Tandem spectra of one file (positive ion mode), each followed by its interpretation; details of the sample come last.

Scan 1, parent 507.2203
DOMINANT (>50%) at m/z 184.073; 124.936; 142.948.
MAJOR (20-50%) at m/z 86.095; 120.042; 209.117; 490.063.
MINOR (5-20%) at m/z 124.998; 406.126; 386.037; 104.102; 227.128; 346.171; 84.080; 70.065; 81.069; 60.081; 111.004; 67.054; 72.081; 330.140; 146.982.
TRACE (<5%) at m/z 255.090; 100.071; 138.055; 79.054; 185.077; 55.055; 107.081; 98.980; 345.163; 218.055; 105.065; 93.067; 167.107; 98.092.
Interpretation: Small ions: 81.069 C6H9+, 72.081 C4H10N+. RT 11.3 min.

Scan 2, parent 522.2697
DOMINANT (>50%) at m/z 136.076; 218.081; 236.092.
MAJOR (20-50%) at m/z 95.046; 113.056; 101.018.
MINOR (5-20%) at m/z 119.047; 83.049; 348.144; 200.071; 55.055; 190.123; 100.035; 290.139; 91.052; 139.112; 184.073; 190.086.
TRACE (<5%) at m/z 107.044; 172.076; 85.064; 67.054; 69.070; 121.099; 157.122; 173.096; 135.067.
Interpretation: [M+H-H2O]+ of C27H41NO10; a weak lead is osas#10, CC(CCCCCCC(=O)O)OC1OC(C)C(OC(=O)CCC(=O)NCC(O)c2ccc(O)cc2)CC1O or something close to it. RT 11.6 min.

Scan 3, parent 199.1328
DOMINANT (>50%) at m/z 121.098; 163.112 [C11H15O+ (2 H2O lost)]; 181.122 [C11H17O2+ (H2O lost)]; 145.101 [C11H13+ (3 H2O lost)].
MAJOR (20-50%) at m/z 123.078; 139.112 [C9H15O+ (C2H4O2 lost)]; 95.082; 93.066; 119.083; 97.061; 135.116 [C10H15+ (CH2O2 + H2O lost)]; 105.065; 81.069 [C6H9+ (C5H10O3 lost)].
MINOR (5-20%) at m/z 69.070 [C5H9+ (C6H10O3 lost)]; 79.054 [C6H7+ (C5H12O3 lost)]; 107.081; 74.096; 69.034 [C4H5O+ (C7H14O2 lost)]; 71.049 [C4H7O+ (C7H12O2 lost)]; 67.054 [C5H7+ (C6H12O3 lost)]; 91.052; 83.048 [C5H7O+ (C6H12O2 lost)]; 61.029 [C2H5O2+ (C9H14O lost)].
TRACE (<5%) at m/z 97.097; 95.046; 100.071; 55.055; 135.079; 85.064; 117.066; 111.076; 75.026; 199.133 [C11H19O3+ precursor]; 121.062; 93.033; 135.104.
Interpretation: C11H19O3+; most likely C11H18O3 as [M+H]+. No structure assigned. RT 11.3 min.

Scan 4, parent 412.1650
DOMINANT (>50%) at m/z 182.050 [C6H8N5S+]; 250.112 [C13H18N2OS+•]; 412.165 [C17H26N5O5S+ precursor].
MAJOR (20-50%) at m/z 194.050.
TRACE (<5%) at m/z 69.070 [C5H9+]; 134.045; 85.027; 69.034.
Interpretation: C17H26N5O5S+; most likely C17H25N5O5S as [M+H]+. No structure assigned. Class: Purine nucleosides. RT 11.3 min.
Chance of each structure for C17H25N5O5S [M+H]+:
  CSc1nc(NCC=C(C)C)c2ncn(C3OC(CO)C(O)C(O)C3O)c2n1 (in silico) 0.21
  something else 0.79

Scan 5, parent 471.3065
DOMINANT (>50%) at m/z 471.306 [C24H43N2O7+ precursor]; 371.218.
MAJOR (20-50%) at m/z 202.107 [C9H16NO4+]; 81.069 [C6H9+]; 123.114.
MINOR (5-20%) at m/z 331.186; 145.050 [C6H9O4+]; 85.064 [C5H9O+]; 324.217; 56.050 [C3H6N+]; 84.080 [C5H10N+]; 162.076 [C6H12NO4+]; 55.055 [C4H7+]; 84.043 [C4H6NO+]; 57.070 [C4H9+]; 424.306; 67.054 [C5H7+].
TRACE (<5%) at m/z 302.196; 184.170 [C11H22NO+]; 184.073; 102.086; 95.082; 86.059 [C4H8NO+]; 284.186; 125.094; 56.062; 83.085; 83.049; 107.081; 128.105; 415.244; 122.106; 86.095; 58.065; 101.018; 100.071.
Interpretation: Ion formula probably C24H43N2O7+. RT 11.5 min.

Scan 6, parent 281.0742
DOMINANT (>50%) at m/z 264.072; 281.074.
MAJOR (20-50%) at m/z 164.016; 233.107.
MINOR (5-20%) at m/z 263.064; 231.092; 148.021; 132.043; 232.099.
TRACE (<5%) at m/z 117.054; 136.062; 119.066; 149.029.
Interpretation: C16H13N2OS+; most likely C16H12N2OS as [M+H]+. No structure assigned. RT 11.4 min.

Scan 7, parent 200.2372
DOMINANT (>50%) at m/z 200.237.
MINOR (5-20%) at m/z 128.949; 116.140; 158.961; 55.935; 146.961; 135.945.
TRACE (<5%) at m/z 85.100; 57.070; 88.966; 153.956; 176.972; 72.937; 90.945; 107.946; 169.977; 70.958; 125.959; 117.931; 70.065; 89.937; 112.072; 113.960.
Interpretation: Ion formula probably C13H30N+. The call may need more than this one scan. RT 11.4 min.

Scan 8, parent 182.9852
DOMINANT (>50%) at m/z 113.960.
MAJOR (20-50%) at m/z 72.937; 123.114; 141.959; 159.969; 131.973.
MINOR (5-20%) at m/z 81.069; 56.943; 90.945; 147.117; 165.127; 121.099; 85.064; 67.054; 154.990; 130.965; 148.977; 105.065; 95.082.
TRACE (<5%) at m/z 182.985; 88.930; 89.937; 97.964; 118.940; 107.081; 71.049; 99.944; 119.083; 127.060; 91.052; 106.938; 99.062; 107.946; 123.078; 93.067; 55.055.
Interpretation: Reads as iron adduct ion (FeC5H7N2O2+). RT 11.5 min.

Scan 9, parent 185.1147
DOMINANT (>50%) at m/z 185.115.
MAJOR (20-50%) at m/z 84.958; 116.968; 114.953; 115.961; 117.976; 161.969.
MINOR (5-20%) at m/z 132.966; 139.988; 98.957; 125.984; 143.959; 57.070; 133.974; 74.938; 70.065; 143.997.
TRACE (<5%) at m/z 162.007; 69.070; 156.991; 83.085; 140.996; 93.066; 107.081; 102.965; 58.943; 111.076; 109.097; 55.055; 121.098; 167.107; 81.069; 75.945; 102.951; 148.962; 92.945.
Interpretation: Likely inorganic or metal-containing ion. A better scan would help confirm this. RT 11.5 min.

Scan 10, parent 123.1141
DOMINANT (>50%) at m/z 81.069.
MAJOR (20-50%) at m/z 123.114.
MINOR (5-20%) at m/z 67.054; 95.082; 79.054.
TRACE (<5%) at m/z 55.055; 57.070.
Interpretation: Precursor loses C2H4 to 95.082. RT 11.2 min.

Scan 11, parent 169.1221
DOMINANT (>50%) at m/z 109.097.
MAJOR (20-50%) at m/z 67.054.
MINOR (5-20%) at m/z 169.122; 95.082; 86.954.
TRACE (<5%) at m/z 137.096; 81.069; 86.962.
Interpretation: Ion formula probably C10H17O2+. The call may need more than this one scan. Much of the strong signal is not assigned to this ion. RT 11.8 min.

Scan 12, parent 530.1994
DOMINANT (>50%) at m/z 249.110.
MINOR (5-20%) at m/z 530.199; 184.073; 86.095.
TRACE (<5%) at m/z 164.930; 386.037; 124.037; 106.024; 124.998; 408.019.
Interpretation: No annotation. RT 11.4 min.

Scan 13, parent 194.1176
DOMINANT (>50%) at m/z 194.118 [C11H16NO2+ precursor]; 135.043 [C8H7O2+ (C3H9N lost)].
MINOR (5-20%) at m/z 58.065 [C3H8N+ (C8H8O2 lost)]; 107.044.
Interpretation: [M]+ of C11H16NO2; best candidate, uncertain: (4-carboxyphenyl)methyl-trimethylazanium, C[N+](C)(C)Cc1ccc(C(=O)O)cc1. RT 11.5 min.
Chance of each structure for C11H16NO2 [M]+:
  (4-carboxyphenyl)methyl-trimethylazanium, C[N+](C)(C)Cc1ccc(C(=O)O)cc1 0.58
  (3-carboxyphenyl)methyl-trimethylazanium, C[N+](C)(C)Cc1cccc(C(=O)O)c1 0.06
  something else 0.36

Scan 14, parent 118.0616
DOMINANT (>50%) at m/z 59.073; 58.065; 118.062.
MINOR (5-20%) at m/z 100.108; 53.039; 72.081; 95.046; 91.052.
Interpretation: Ion formula probably C3H8N3O2+. The call may need more than this one scan. RT 11.8 min.

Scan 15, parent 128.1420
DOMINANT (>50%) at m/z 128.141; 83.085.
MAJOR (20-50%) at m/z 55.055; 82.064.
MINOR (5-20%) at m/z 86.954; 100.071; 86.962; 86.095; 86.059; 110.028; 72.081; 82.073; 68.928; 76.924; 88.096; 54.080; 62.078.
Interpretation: Precursor loses C3H6 to 86.095, C2H7N to 83.085. Small ions: 83.085 C6H11+, 72.081 C4H10N+. RT 11.7 min.

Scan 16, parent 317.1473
DOMINANT (>50%) at m/z 317.147 [C15H22N2NaO4+ precursor].
MINOR (5-20%) at m/z 300.121; 169.058 [C5H10N2NaO3+ (C10H12O lost)]; 152.032 [C5H7NNaO3+ (C10H15NO lost)]; 151.048 [C5H8N2NaO2+ (C10H14O2 lost)]; 123.050.
TRACE (<5%) at m/z 272.126; 124.035; 299.137; 153.016; 271.142; 86.095; 179.868; 160.900; 277.849; 88.009; 135.028; 282.116; 224.229.
Interpretation: C15H22N2NaO4+; most likely C15H22N2O4 as [M+Na]+. No structure assigned. Class: Carboxylic acids and derivatives. RT 11.4 min.

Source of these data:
Species: Caenorhabditis elegans
MS platform: Q Exactive HF
Preparation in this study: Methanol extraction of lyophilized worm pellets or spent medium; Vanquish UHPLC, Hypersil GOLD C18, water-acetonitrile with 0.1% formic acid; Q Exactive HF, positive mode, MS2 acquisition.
Run details: material: worm body (endo-metabolome); genotype: cest-33 mutant; method: positive ion mode
Dataset: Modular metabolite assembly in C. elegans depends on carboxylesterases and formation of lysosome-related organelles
